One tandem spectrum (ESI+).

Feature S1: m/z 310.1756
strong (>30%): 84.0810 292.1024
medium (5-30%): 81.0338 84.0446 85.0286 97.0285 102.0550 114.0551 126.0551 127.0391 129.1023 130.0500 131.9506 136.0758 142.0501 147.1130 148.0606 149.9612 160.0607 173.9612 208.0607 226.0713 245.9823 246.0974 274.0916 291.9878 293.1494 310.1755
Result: Ion C15H24N3O4+, likely [M+H]+ of C15H23N3O4; structure open. A better scan would help confirm this. Estimated probability 0.73. tR 1.6 min.
Peak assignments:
81.0338: C5H5O+
84.0446: C4H6NO+
84.0810: C5H10N+
85.0286: C4H5O2+
97.0285: C5H5O2+
102.0550: C4H8NO2+
114.0551: C5H8NO2+
126.0551: C6H8NO2+
127.0391: C6H7O3+
129.1023: C6H13N2O+
130.0500: C5H8NO3+
136.0758: C8H10NO+
142.0501: C6H8NO3+
147.1130: C6H15N2O2+
148.0606: C5H10NO4+
160.0607: C6H10NO4+
208.0607: C10H10NO4+
293.1494: C15H21N2O4+
310.1755: C15H24N3O4+ precursor
Possible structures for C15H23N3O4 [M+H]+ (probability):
H-Lys-Tyr-OH, NCCCCC(N)C(=O)NC(Cc1ccc(O)cc1)C(=O)O 41%
tyrosyllysine, NCCCCC(NC(=O)C(N)Cc1ccc(O)cc1)C(=O)O 5%
something else 54%

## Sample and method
Organism or sample type: Solanum lycopersicum
Mass spectrometer: Q Exactive
Material: Seed
Extract: methanol-water (1:1)
Method: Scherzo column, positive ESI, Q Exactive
Project: Tomato Endophyte Positive Mode
Repository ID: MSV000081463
